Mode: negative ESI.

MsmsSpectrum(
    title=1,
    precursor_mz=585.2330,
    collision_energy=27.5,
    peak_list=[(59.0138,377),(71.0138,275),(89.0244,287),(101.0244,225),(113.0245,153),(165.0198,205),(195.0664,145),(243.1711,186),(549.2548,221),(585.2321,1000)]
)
Low-mass fragments fit 113.0245 C5H5O3-, 101.0244 C4H5O3-, 89.0244 C3H5O3-, 71.0138 C3H3O2-, 59.0138 C2H3O2-. Often a marker: 113.0245 (hexuronic acid or hexose fragment), 89.0244 (lactate); isomers are possible. No formula scored well. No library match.

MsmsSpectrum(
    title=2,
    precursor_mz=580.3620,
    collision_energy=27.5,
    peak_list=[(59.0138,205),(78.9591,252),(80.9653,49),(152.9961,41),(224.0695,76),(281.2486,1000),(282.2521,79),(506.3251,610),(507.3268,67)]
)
Tentatively the lipid LPC 18:1 (C26H52NO7P, [M+CH3COO]-). Estimated probability 0.58.
Fragment ions: 59.0138: C2H3O2-; 78.9591: O3P-; 152.9961: C3H6O5P-; 224.0695: C7H15NO5P-; 281.2486: C18H33O2-; 506.3251: C25H49NO7P- (loss of C3H6O2)

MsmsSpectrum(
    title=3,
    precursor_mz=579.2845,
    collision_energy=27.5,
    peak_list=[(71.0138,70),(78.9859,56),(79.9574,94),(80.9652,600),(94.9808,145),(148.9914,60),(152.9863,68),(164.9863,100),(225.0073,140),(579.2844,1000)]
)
Likely the lipid SQMG 18:2 (C27H48O11S, [M-H]-). Estimated probability 0.85.
Fragment ions: 71.0138: C3H3O2-; 78.9859: CH3O2S-; 80.9652: HO3S-; 94.9808: CH3O3S-; 148.9914: C4H5O4S-; 152.9863: C3H5O5S-; 164.9863: C4H5O5S-; 225.0073: C6H9O7S-; 579.2844: C27H47O11S- (precursor)

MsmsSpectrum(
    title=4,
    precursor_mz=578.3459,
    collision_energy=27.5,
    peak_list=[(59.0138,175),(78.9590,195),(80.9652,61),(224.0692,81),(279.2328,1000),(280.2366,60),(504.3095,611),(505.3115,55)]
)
Tentatively the lipid LPC 18:2 (C26H50NO7P, [M+CH3COO]-). Estimated probability 0.50.
Fragment ions: 59.0138: C2H3O2-; 78.9590: O3P-; 224.0692: C7H15NO5P-; 279.2328: C18H31O2-; 504.3095: C25H47NO7P- (loss of C3H6O2)

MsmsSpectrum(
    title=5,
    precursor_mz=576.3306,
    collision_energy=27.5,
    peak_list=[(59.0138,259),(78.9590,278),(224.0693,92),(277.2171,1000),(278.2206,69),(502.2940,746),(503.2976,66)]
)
C28H51NO9P-; most likely C26H48NO7P as [M+CH3COO]-. No structure assigned. Class: Glycerophospholipids. Estimated probability 0.85.
Fragment ions: 59.0138: C2H3O2-; 78.9590: O3P-; 224.0693: C7H15NO5P-; 277.2171: C18H29O2-; 502.2940: C25H45NO7P- (loss of C3H6O2)

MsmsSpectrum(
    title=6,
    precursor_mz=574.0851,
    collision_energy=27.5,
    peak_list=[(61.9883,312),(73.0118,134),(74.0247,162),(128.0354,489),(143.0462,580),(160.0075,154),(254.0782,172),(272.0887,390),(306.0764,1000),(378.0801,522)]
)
Low-mass fragments fit 143.0462 C5H7N2O3-, 128.0354 C5H6NO3-, 74.0247 C2H4NO2-. Often a marker: 74.0247 (glycinate); isomers are possible. No formula scored well. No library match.

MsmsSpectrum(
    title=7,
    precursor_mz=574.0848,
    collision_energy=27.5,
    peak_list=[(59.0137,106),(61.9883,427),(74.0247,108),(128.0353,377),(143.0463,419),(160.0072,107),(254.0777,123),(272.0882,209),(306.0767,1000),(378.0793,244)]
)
Low-mass fragments fit 143.0463 C5H7N2O3-, 128.0353 C5H6NO3-, 74.0247 C2H4NO2-, 59.0137 C2H3O2-. No formula scored well. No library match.

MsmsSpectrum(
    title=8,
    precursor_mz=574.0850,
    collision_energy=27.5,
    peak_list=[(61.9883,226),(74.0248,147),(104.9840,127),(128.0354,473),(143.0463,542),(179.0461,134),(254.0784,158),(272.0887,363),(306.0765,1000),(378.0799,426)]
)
Low-mass fragments fit 143.0463 C5H7N2O3-, 128.0354 C5H6NO3-, 74.0248 C2H4NO2-. No formula scored well. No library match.

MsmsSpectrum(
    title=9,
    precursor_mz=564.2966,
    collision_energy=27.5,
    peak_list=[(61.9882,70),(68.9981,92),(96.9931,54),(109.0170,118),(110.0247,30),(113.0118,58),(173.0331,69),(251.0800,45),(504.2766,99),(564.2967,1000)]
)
Ion formula probably C33H42NO7-. Estimated probability 0.81.
Fragment ions: 68.9981: C3HO2-; 96.9931: C4HO3-; 109.0170: C5H3NO2-•; 110.0247: C5H4NO2-; 113.0118: C4H3NO3-•; 173.0331: C6H7NO5-•; 251.0800: C12H13NO5-•; 504.2766: C31H38NO5- (loss of C2H4O2); 564.2967: C33H42NO7- (precursor)

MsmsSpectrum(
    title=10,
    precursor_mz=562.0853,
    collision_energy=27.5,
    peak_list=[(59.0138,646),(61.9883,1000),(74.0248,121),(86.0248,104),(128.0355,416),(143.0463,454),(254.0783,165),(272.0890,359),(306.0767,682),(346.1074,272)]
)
Low-mass fragments fit 143.0463 C5H7N2O3-, 128.0355 C5H6NO3-, 86.0248 C3H4NO2-, 74.0248 C2H4NO2-, 59.0138 C2H3O2-. No formula scored well. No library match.

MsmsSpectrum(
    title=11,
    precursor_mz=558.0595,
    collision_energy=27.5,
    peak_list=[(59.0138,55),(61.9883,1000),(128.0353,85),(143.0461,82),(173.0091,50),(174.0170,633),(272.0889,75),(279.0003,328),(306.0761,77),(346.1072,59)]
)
Low-mass fragments fit 143.0461 C5H7N2O3-, 128.0353 C5H6NO3-, 59.0138 C2H3O2-. No formula scored well. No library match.

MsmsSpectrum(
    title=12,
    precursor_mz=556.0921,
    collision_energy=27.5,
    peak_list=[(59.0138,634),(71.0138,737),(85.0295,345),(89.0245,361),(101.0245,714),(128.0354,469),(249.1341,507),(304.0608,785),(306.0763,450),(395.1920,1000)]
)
Low-mass fragments fit 128.0354 C5H6NO3-, 101.0245 C4H5O3-, 89.0245 C3H5O3-, 85.0295 C4H5O2-, 71.0138 C3H3O2-, 59.0138 C2H3O2-. Often a marker: 89.0245 (lactate); isomers are possible. No formula scored well. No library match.

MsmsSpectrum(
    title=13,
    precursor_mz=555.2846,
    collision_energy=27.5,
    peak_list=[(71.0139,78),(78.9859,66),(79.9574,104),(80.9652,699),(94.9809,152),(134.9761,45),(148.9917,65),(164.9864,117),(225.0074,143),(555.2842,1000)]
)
Tentatively the lipid SQMG 16:0 (C25H48O11S, [M-H]-). Estimated probability 0.62.
Fragment ions: 71.0139: C3H3O2-; 78.9859: CH3O2S-; 80.9652: HO3S-; 94.9809: CH3O3S-; 134.9761: C3H3O4S-; 148.9917: C4H5O4S-; 164.9864: C4H5O5S-; 225.0074: C6H9O7S-; 555.2842: C25H47O11S- (precursor)

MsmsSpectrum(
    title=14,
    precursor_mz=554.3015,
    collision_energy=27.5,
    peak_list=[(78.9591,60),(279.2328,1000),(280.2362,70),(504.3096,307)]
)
Likely the lipid LPC 18:2 (C26H50NO7P, [M+Cl]-). Estimated probability 0.71.
Fragment ions: 279.2328: C18H31O2-

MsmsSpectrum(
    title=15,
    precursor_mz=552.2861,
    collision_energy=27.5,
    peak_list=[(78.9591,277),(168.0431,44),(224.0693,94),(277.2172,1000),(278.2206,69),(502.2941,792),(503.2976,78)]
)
Tentatively the lipid LPC 18:3 (C26H48NO7P, [M+Cl]-). Estimated probability 0.60.
Fragment ions: 277.2172: C18H29O2-

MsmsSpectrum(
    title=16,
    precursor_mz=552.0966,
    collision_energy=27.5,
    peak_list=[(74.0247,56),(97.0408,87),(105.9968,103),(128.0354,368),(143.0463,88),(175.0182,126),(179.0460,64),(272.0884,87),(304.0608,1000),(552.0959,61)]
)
Low-mass fragments fit 143.0463 C5H7N2O3-, 128.0354 C5H6NO3-, 97.0408 C4H5N2O-, 74.0247 C2H4NO2-. Tentative formulas, best first: C19H26N3O12S2- (96% of fragment height). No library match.

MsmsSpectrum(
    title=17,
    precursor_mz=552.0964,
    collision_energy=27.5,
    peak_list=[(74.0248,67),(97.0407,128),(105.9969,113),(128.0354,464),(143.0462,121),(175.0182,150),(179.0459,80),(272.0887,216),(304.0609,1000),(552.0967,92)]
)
Low-mass fragments fit 143.0462 C5H7N2O3-, 128.0354 C5H6NO3-, 97.0407 C4H5N2O-, 74.0248 C2H4NO2-. No formula scored well. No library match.

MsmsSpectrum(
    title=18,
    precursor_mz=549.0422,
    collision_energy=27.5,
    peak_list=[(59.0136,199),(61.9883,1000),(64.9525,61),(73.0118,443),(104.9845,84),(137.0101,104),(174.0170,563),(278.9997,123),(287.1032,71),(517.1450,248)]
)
Low-mass fragments fit 59.0136 C2H3O2-. No formula scored well. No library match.

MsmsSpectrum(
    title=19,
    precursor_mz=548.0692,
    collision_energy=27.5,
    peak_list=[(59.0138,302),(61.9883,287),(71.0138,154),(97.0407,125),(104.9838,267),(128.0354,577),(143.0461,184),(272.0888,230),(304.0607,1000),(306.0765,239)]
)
Low-mass fragments fit 143.0461 C5H7N2O3-, 128.0354 C5H6NO3-, 97.0407 C4H5N2O-, 71.0138 C3H3O2-, 59.0138 C2H3O2-. No formula scored well. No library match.

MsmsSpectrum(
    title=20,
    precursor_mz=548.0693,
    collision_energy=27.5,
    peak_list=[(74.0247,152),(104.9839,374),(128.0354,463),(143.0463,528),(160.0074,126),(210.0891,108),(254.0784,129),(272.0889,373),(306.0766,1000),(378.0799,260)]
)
Low-mass fragments fit 143.0463 C5H7N2O3-, 128.0354 C5H6NO3-, 74.0247 C2H4NO2-. Often a marker: 74.0247 (glycinate); isomers are possible. No formula scored well. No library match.

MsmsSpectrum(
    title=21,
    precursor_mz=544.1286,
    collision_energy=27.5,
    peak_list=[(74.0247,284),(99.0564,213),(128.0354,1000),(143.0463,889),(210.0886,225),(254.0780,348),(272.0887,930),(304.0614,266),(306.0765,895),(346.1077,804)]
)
Low-mass fragments fit 143.0463 C5H7N2O3-, 128.0354 C5H6NO3-, 99.0564 C4H7N2O-, 74.0247 C2H4NO2-. Often a marker: 74.0247 (glycinate); isomers are possible. No formula scored well. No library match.

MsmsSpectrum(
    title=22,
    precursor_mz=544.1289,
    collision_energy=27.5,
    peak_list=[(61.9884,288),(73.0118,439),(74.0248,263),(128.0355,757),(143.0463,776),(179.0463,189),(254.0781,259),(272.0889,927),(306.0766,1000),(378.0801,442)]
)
Low-mass fragments fit 143.0463 C5H7N2O3-, 128.0355 C5H6NO3-, 74.0248 C2H4NO2-. Often a marker: 74.0248 (glycinate); isomers are possible. No formula scored well. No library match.

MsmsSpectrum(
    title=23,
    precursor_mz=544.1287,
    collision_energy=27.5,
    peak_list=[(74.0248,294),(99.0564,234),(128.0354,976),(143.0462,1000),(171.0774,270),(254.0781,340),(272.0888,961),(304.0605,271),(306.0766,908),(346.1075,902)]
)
Low-mass fragments fit 171.0774 C7H11N2O3-, 143.0462 C5H7N2O3-, 128.0354 C5H6NO3-, 99.0564 C4H7N2O-, 74.0248 C2H4NO2-. Often a marker: 74.0248 (glycinate); isomers are possible. No formula scored well. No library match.

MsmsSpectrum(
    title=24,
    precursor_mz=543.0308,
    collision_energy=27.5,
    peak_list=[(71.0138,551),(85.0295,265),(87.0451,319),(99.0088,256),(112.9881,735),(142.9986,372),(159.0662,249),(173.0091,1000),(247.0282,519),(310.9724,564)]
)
Low-mass fragments fit 159.0662 C7H11O4-, 142.9986 C5H3O5-, 99.0088 C4H3O3-, 87.0451 C4H7O2-, 85.0295 C4H5O2-, 71.0138 C3H3O2-. No formula scored well. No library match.

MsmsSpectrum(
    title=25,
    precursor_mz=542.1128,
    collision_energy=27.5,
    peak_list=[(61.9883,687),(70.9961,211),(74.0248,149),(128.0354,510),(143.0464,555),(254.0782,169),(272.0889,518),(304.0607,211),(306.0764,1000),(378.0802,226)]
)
Low-mass fragments fit 143.0464 C5H7N2O3-, 128.0354 C5H6NO3-, 74.0248 C2H4NO2-. No formula scored well. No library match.

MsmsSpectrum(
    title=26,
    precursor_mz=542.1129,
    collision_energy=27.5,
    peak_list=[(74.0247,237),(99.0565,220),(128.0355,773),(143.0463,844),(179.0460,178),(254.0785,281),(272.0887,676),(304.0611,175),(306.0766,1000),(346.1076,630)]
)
Low-mass fragments fit 143.0463 C5H7N2O3-, 128.0355 C5H6NO3-, 99.0565 C4H7N2O-, 74.0247 C2H4NO2-. Often a marker: 74.0247 (glycinate); isomers are possible. No formula scored well. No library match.

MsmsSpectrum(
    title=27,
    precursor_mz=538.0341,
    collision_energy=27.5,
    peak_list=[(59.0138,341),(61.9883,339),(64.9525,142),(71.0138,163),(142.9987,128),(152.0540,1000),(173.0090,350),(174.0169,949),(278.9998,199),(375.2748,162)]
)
Low-mass fragments fit 142.9987 C5H3O5-, 71.0138 C3H3O2-, 59.0138 C2H3O2-. No formula scored well. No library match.

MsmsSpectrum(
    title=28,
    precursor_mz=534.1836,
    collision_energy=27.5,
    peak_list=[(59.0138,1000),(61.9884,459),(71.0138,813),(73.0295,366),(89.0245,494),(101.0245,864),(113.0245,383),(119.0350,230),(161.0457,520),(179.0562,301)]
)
Tentative formulas, best first: C22H32NO14- (93% of fragment height); C23H36NO9S2- (97% of fragment height). Assuming C22H32NO14-: main product ions: 179.0562 C6H11O6-, 161.0457 C6H9O5-, 119.0350 C4H7O4-, 113.0245 C5H5O3-, 101.0245 C4H5O3-, 89.0245 C3H5O3-, 73.0295 C3H5O2-, 71.0138 C3H3O2-, 59.0138 C2H3O2-. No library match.

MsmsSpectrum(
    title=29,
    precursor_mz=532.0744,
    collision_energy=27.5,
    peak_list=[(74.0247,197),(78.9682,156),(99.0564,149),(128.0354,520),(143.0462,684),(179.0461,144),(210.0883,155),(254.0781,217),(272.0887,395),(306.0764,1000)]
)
Tentative formulas, best first: C15H24N3O14P2- (89% of fragment height). Assuming C15H24N3O14P2-: assigned ions: 272.0887 C10H14N3O6-, 254.0781 C10H12N3O5-, 210.0883 C9H12N3O3-, 179.0461 C8H7N2O3-, 143.0462 C5H7N2O3-, 128.0354 C5H6NO3-, 99.0564 C4H7N2O-, 74.0247 C2H4NO2-. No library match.

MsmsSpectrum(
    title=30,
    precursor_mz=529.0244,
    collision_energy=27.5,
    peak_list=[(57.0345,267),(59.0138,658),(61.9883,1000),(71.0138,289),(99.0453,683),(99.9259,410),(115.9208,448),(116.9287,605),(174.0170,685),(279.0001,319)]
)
Low-mass fragments fit 99.0453 C5H7O2-, 71.0138 C3H3O2-, 59.0138 C2H3O2-, 57.0345 C3H5O-. Tentative formulas, best first: C21H19Cl2N2O8S- (78% of fragment height). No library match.

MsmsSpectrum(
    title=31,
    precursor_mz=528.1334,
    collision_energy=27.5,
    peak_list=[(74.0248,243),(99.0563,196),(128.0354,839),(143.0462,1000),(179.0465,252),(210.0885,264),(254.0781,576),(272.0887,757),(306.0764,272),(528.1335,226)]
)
Low-mass fragments fit 143.0462 C5H7N2O3-, 128.0354 C5H6NO3-, 99.0563 C4H7N2O-, 74.0248 C2H4NO2-. Often a marker: 74.0248 (glycinate); isomers are possible. No formula scored well. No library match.

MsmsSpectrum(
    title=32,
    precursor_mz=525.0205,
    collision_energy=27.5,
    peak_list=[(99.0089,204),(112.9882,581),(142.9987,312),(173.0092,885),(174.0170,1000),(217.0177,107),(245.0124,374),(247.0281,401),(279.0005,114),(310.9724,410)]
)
Low-mass fragments fit 173.0092 C6H5O6-, 142.9987 C5H3O5-, 99.0089 C4H3O3-. No formula scored well. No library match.

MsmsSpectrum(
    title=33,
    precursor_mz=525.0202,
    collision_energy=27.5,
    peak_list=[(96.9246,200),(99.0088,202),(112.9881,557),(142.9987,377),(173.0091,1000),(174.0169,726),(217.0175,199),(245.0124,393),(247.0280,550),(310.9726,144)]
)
Low-mass fragments fit 142.9987 C5H3O5-, 99.0088 C4H3O3-. No formula scored well. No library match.

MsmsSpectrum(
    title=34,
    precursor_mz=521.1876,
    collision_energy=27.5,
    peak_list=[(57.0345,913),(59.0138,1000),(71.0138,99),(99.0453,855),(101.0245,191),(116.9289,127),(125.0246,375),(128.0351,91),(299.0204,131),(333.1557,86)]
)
C22H33O14-; most likely C22H34O14 as [M-H]-. No structure assigned. Class: Saccharolipids. Estimated probability 0.87.
Fragment ions: 57.0345: C3H5O-; 59.0138: C2H3O2-; 71.0138: C3H3O2-; 99.0453: C5H7O2-; 101.0245: C4H5O3-; 125.0246: C6H5O3-; 333.1557: C15H25O8-

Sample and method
Species named by the depositors: Allium macrostemon
MS platform: Q Exactive
Dataset: Reference metabolome of Allium macrostemon, several tissues, redundant spectra removed
